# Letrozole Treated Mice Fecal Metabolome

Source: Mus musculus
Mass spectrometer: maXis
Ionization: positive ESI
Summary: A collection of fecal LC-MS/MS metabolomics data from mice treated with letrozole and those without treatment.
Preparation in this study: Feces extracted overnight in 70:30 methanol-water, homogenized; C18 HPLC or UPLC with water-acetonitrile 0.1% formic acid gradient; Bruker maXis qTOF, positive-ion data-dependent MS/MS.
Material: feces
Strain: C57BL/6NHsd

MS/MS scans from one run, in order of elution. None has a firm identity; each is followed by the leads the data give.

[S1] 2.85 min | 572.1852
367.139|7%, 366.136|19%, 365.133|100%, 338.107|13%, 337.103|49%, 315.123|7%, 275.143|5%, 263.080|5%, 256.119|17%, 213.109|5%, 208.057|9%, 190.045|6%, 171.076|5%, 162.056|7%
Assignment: Tentative formulas, best first: C29H35NO7PS+, score 0.20.

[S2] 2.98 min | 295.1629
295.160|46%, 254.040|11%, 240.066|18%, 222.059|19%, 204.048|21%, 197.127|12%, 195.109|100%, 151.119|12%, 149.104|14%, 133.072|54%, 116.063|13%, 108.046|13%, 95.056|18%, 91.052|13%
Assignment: Mass differences fit C6H10O4 to 149.104.

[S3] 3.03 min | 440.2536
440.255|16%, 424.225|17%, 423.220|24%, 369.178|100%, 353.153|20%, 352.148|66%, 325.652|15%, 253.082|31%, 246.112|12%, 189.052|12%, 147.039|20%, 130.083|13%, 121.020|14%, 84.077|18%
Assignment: Tentative composition C25H34N3O4+.
Peak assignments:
- 147.039 = C4H7N2O4+
- 189.052 = C11H9O3+
- 246.112 = C17H14N2+•
- 253.082 = C16H13O3+
- 352.148 = C21H22NO4+
- 369.178 = C21H25N2O4+
- 423.220 = C25H31N2O4+

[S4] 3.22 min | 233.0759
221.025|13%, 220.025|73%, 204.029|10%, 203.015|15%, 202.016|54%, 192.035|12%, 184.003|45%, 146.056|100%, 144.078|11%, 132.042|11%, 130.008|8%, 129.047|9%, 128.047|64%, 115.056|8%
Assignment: Unassigned.

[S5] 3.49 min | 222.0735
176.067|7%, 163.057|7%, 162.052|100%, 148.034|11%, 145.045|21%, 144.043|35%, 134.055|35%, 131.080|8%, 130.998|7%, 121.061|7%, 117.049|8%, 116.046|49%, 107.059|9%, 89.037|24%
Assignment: Tentative composition C9H13NNaO4+. This scan alone may not settle the call.
Peak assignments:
- 89.037 = C7H5+
- 116.046 = C6H7NNa+
- 121.061 = C6H10NaO+
- 144.043 = C9H6NO+
- 145.045 = C4H10NaO4+
- 162.052 = C9H8NO2+
- 176.067 = C8H11NNaO2+

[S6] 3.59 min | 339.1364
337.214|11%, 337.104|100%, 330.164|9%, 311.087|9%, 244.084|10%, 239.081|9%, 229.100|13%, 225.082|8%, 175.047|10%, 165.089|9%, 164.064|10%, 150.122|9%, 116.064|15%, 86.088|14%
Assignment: No confident match or formula.

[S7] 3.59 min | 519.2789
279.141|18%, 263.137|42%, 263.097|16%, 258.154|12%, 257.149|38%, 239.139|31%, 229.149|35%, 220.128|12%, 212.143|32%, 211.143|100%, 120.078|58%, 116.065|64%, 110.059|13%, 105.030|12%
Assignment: Likely formula C26H38N4O7 ([M+H]+, ion C26H39N4O7+). Likely class: Carboxylic acids and derivatives. This scan alone may not settle the call.
Peak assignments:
- 110.059 = C6H8NO+
- 120.078 = C8H10N+
- 211.143 = C11H19N2O2+
- 263.137 = C14H19N2O3+

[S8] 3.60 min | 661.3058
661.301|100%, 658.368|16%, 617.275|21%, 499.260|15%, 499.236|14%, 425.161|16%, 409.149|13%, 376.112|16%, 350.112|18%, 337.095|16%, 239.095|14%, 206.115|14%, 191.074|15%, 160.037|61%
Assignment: Tentative composition C30H46N4NaO11+. This ion alone may not settle the call.
Peak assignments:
- 160.037 = C9H6NO2+
- 206.115 = C12H16NO2+
- 239.095 = C6H15N4O6+
- 409.149 = C12H26N4NaO10+
- 661.301 = C30H46N4NaO11+ precursor

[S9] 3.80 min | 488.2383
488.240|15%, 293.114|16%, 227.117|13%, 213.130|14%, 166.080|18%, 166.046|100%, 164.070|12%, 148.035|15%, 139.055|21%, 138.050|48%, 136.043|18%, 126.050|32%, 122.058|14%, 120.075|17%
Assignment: No annotation.

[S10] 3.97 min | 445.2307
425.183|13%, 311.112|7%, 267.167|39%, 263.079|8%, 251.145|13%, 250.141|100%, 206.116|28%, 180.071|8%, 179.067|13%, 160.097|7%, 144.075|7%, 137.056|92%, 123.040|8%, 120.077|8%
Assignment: Tentative composition C24H33N2O6+.
Peak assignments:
- 123.040 = C2H7N2O4+
- 206.116 = C12H16NO2+
- 250.141 = C14H20NO3+
- 267.167 = C14H23N2O3+
Structure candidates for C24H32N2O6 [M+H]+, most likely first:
- 39% JBIR-94, COc1cc(CCC(=O)NCCCCNC(=O)CCc2ccc(O)c(OC)c2)ccc1O
- 61% none of these

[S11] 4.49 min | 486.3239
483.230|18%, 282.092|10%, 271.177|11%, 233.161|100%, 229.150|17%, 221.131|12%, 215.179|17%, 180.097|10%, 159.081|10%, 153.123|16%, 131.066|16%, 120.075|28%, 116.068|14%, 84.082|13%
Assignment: No confident match or formula.

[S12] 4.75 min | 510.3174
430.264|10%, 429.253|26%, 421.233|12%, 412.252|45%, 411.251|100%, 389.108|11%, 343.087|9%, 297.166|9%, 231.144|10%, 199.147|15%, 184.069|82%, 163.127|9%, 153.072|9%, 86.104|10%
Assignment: Tentative composition C24H49NO8P+. Likely class: Glycerophospholipids.
Peak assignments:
- 199.147 = C15H19+
- 411.251 = C22H38NO4P+•

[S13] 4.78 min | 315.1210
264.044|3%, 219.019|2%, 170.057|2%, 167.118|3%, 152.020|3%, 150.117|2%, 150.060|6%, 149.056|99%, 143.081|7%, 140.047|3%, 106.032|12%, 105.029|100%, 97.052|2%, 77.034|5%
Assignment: Ion formula C18H19O5+; adduct and structure open. This scan alone may not settle the call. Much of the strong signal is not assigned to this ion.

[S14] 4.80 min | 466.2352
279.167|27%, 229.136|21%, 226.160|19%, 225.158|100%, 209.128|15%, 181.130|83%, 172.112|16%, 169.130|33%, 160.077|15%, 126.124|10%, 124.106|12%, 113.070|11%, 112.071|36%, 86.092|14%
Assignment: Likely formula C23H35N3O5S ([M+H]+, ion C23H36N3O5S+).
Peak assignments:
- 113.070 = C5H9N2O+
- 160.077 = C7H14NOS+
- 181.130 = C10H17N2O+
- 225.158 = C12H21N2O2+
- 229.136 = C11H21N2OS+
- 279.167 = C15H23N2O3+

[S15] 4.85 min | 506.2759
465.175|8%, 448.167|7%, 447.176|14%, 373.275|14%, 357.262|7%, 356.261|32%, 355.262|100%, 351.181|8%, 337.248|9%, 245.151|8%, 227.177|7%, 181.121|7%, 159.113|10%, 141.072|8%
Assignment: Likely formula C24H40O8S ([M+NH4]+, ion C24H44NO8S+).
Peak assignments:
- 141.072 = C8H13S+
- 181.121 = C11H17O2+
- 227.177 = C17H23+
- 245.151 = C16H21O2+
- 351.181 = C16H31O6S+
- 355.262 = C21H39O2S+
- 373.275 = C21H41O3S+
Structure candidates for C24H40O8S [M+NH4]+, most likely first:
- 10% Cholic acid 3-sulfate, CC(CCC(=O)O)C1CCC2C3C(O)CC4CC(OS(=O)(=O)O)CCC4(C)C3CC(O)C12C
- 90% none of these
